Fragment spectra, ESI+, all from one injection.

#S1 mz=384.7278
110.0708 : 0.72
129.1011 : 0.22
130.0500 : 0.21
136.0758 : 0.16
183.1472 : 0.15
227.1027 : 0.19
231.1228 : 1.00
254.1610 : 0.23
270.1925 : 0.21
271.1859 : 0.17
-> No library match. No formula scored well. Low-mass fragments fit 136.0758 C8H10NO+, 130.0500 C5H8NO3+. Commonly read as 136.0758 (tyrosine immonium), though other structures fit. RT 3.2 min.

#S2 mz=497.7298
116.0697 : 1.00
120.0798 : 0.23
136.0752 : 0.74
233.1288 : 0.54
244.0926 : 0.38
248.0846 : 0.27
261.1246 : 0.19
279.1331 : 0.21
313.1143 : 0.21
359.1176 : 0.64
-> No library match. No formula scored well. Low-mass fragments fit 120.0798 C8H10N+, 116.0697 C5H10NO2+. Commonly read as 120.0798 (phenylalanine immonium), though other structures fit. RT 6.7 min.

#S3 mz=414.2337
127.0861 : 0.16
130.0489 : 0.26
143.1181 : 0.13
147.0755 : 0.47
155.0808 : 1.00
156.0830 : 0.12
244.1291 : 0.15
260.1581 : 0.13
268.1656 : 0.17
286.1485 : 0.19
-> Tentatively CC(C)CC(NC(=O)CNC(=O)C1CCCN1)C(=O)NC(CCC(N)=O)C(=O)O or a related isomer (C18H31N5O6, [M+H]+). (p = 0.51). RT 3.2 min.
Structure candidates for C18H31N5O6 [M+H]+, most likely first: 19% CC(C)CC(NC(=O)CNC(=O)C1CCCN1)C(=O)NC(CCC(N)=O)C(=O)O; 5% CCC(C)C(NC(=O)CNC(=O)C1CCCN1)C(=O)NC(CCC(N)=O)C(=O)O (in silico); 76% not listed

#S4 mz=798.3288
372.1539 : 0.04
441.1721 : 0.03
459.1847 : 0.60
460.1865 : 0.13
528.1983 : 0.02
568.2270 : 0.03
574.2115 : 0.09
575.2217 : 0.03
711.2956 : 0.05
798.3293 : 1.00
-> C35H49N7NaO13+; most likely C35H49N7O13 as [M+Na]+. No structure assigned. This ion alone may not settle the call. (p = 0.88). RT 7.0 min.

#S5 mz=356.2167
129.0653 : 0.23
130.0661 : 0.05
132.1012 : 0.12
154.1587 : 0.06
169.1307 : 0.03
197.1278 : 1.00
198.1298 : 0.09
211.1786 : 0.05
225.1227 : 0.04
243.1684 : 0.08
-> Peaks explained: 197.1278 C10H17N2O2+, 132.1012 C6H14NO2+, 129.0653 C5H9N2O2+. C17H30N3O5+; most likely C17H29N3O5 as [M+H]+. No structure assigned. (p = 0.87). RT 5.5 min.

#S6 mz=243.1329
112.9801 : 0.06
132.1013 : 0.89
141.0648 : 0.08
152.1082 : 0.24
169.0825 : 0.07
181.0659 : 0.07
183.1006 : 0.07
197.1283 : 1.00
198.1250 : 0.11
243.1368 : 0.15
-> C11H19N2O4+; most likely C11H18N2O4 as [M+H]+. No structure assigned. A better scan would help confirm this. (p = 0.88). RT 5.0 min.
Structure candidates for C11H18N2O4 [M+H]+, most likely first: 12% CC(C)CC1NC(=O)C(CCC(=O)O)NC1=O; 4% CC(CC1NC(=O)C(C(C)C)NC1=O)C(=O)O (in silico); 3% Pyroglutamylleucine, CC(C)CC(NC(=O)C1CCC(=O)N1)C(=O)O; 81% not listed

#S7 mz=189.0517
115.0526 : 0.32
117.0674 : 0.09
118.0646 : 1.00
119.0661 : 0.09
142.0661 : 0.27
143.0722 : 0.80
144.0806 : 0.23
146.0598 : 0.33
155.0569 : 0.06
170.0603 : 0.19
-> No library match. No formula scored well. Mass differences fit C2H2O3 to 115.0526. RT 5.9 min.

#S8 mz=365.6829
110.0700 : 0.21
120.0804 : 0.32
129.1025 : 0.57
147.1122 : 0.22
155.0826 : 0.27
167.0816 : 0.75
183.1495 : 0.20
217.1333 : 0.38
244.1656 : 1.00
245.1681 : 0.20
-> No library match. No formula scored well. Low-mass fragments fit 147.1122 C6H15N2O2+, 129.1025 C6H13N2O+, 120.0804 C8H10N+. Commonly read as 120.0804 (phenylalanine immonium), though other structures fit. RT 4.1 min.

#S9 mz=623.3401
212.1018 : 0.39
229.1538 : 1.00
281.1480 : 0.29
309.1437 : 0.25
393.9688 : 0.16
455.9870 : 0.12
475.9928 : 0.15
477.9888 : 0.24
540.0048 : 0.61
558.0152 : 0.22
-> Best ion formula, uncertain: C29H47N6O9+. This ion alone may not settle the call. (p = 0.70). RT 5.9 min.

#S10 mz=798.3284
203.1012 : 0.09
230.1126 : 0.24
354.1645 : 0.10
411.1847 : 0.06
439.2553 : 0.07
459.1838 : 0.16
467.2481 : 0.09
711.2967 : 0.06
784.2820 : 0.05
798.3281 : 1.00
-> Best ion formula, uncertain: C35H49N7NaO13+. This ion alone may not settle the call. (p = 0.73). RT 5.8 min.

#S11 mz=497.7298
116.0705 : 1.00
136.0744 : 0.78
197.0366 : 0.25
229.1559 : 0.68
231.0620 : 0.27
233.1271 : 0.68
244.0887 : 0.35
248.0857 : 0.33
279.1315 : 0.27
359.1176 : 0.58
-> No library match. No formula scored well. Low-mass fragments fit 116.0705 C5H10NO2+. RT 6.1 min.

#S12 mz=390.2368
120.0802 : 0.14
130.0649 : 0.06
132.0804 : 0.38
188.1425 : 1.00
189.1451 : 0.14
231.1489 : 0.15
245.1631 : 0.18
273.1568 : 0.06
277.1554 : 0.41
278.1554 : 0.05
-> Best ion formula, uncertain: C21H32N3O4+. (p = 0.78). RT 6.6 min.

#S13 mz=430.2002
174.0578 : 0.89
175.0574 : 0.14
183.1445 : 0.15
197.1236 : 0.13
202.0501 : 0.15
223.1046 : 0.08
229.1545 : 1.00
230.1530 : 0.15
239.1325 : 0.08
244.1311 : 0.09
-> Assigned ions: 229.1545 C11H21N2O3+, 174.0578 C7H12NO2S+. Best ion formula, uncertain: C19H32N3O6S+. (p = 0.74). RT 6.2 min.

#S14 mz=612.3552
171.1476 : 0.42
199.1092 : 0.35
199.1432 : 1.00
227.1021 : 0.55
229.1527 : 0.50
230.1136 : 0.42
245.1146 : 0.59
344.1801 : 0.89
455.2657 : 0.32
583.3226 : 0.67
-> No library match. No formula scored well. RT 5.2 min.

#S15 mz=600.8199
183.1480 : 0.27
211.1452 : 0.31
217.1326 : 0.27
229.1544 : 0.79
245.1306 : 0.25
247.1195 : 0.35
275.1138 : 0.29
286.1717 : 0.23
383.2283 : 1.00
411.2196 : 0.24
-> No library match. No formula scored well. RT 6.1 min.

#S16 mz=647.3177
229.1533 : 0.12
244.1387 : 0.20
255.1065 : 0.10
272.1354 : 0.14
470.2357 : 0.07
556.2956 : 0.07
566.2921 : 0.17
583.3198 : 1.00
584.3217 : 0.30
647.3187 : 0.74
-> Best ion formula, uncertain: C26H47N8O9S+. RT 3.4 min.

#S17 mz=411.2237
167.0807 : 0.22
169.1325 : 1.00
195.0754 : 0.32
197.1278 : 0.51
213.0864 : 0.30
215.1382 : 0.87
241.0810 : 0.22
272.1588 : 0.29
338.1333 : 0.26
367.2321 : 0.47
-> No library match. No formula scored well. Mass differences fit CO2 to 367.2321. RT 5.5 min.

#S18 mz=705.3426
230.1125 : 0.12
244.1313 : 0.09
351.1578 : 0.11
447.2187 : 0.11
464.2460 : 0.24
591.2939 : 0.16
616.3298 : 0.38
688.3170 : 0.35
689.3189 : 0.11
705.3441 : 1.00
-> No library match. Tentative formulas, best first: C30H54N2NaO15+, score 0.14. Mass differences fit NH3 to 688.3170. RT 7.0 min.

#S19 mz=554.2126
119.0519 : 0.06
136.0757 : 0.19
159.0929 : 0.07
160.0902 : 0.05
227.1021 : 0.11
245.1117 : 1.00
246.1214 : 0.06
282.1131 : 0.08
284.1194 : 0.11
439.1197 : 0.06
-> Best ion formula, uncertain: C29H36N3O4S2+. (p = 0.58). RT 7.1 min.
Structure candidates for C29H35N3O4S2 [M+H]+, most likely first: 19% CC(C)(C)OC(=O)CC1CCC(c2ccc(C(=O)Nc3nnc(CS(=O)Cc4ccccc4)s3)cc2)CC1; 12% CS(=O)C(c1ccccc1)c1nnc(NC(=O)c2ccc(C3CCC(CC(=O)OC(C)(C)C)CC3)cc2)s1; 69% not listed

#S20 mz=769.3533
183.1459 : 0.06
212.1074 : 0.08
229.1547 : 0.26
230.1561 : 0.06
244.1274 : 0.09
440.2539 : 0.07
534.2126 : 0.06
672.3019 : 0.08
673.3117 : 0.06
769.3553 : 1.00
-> C39H50N6NaO9+; most likely C39H50N6O9 as [M+Na]+. No structure assigned. This ion alone may not settle the call. (p = 0.86). RT 6.0 min.

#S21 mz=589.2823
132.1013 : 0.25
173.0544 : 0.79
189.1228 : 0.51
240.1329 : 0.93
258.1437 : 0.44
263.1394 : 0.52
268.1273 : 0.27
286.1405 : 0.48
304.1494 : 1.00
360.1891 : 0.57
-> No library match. No formula scored well. Low-mass fragments fit 173.0544 C6H9N2O4+. RT 6.3 min.

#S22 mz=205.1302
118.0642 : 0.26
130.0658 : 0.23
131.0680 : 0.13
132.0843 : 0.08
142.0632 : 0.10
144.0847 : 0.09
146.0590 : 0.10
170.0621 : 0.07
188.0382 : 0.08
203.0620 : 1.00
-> Best ion formula, uncertain: C10H18N2NaO+. This ion alone may not settle the call. Much of the strong signal is not assigned to this ion. RT 6.1 min.

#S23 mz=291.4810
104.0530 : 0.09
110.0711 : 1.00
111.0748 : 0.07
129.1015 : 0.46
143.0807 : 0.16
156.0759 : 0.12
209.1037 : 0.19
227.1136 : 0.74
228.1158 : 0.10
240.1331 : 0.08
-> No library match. No formula scored well. RT 3.5 min.

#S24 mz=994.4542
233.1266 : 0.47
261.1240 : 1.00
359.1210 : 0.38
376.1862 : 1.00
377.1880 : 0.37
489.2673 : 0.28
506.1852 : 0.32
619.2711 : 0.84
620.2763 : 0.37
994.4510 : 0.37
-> Best ion formula, uncertain: C47H64N9O15+. (p = 0.61). RT 6.7 min.

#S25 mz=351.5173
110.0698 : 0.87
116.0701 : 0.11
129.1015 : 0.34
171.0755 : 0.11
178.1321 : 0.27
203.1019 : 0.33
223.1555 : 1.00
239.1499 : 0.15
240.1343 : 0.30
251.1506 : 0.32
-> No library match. No formula scored well. Low-mass fragments fit 116.0701 C5H10NO2+. RT 3.2 min.

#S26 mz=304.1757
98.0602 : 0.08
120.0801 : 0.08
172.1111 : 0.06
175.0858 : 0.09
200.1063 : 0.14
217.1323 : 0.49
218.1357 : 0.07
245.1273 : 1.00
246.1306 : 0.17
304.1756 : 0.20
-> Likely N=C(N)NCCCC1NC(=O)C(Cc2ccccc2)NC1=O or a close isomer (C15H21N5O2, [M+H]+). Likely class: Carboxylic acids and derivatives. (p = 0.75). RT 3.4 min.
Structure candidates for C15H21N5O2 [M+H]+, most likely first: 75% N=C(N)NCCCC1NC(=O)C(Cc2ccccc2)NC1=O; 25% not listed

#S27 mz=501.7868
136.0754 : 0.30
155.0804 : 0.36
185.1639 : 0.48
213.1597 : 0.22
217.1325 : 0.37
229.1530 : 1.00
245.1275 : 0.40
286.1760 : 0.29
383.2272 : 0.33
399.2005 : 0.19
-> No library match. No formula scored well. RT 5.3 min.

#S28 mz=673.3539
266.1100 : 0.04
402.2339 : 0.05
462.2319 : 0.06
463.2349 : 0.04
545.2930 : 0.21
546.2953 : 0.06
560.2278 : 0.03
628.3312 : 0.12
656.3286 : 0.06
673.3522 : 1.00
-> C31H50N6NaO9+; most likely C31H50N6O9 as [M+Na]+. No structure assigned. (p = 0.76). RT 6.9 min.

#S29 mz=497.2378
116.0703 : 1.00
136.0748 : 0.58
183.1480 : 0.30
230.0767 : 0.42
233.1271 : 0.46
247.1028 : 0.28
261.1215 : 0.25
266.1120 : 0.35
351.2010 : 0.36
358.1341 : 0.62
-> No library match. No formula scored well. Low-mass fragments fit 116.0703 C5H10NO2+. RT 5.1 min.

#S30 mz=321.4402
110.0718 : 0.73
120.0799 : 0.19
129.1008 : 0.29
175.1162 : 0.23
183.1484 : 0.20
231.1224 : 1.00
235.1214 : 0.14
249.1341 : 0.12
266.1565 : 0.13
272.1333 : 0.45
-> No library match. No formula scored well. Low-mass fragments fit 120.0799 C8H10N+. Commonly read as 120.0799 (phenylalanine immonium), though other structures fit. RT 3.3 min.

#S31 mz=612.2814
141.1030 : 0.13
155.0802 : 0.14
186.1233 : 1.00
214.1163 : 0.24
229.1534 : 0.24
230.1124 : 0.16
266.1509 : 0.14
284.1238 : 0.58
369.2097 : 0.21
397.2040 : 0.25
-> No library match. No formula scored well. RT 6.8 min.

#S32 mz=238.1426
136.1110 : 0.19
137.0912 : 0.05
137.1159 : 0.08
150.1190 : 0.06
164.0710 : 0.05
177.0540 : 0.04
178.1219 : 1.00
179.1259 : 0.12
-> Main product ions: 178.1219 C11H16NO+, 164.0710 C9H10NO2+, 136.1110 C9H14N+. C13H20NO3+; most likely C13H19NO3 as [M+H]+. No structure assigned. (p = 0.83). RT 7.2 min.

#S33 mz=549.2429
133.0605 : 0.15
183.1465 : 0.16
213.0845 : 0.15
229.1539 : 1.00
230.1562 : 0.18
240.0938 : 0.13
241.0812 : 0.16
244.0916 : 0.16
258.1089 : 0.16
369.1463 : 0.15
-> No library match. No formula scored well. RT 6.8 min.

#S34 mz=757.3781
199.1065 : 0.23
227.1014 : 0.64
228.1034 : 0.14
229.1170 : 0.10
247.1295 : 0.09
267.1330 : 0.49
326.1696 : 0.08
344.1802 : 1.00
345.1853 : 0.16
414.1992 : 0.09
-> Main product ions: 344.1802 C15H26N3O6+, 227.1014 C10H15N2O4+, 199.1065 C9H15N2O3+. Best ion formula, uncertain: C37H53N6O11+. (p = 0.78). RT 6.8 min.

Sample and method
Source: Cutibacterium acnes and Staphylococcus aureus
Mass spectrometer: maXis
Setting: anaerobic culture
Material: culture supernatant XAD16 extract
Method: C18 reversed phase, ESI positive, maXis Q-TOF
Treatment: coculture
Medium: BHI liquid medium
Strain: KPA171202 and JE2
Study: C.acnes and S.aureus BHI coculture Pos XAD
